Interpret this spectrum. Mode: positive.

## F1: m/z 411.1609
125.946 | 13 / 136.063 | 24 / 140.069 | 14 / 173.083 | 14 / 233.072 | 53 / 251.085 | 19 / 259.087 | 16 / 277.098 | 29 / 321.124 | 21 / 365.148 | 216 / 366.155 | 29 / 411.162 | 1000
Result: Ion formula probably C16H23N6O7+. This scan alone may not settle the call. It comes off at 1.9 min.

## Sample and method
Organism: Homo sapiens
Instrument: Q Exactive
Study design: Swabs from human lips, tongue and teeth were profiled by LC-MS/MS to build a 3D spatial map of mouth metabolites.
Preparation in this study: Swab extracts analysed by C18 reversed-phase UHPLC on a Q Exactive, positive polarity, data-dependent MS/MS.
Method: C18 RP-UHPLC, Q Exactive, positive mode
Material: mouth swab
Title: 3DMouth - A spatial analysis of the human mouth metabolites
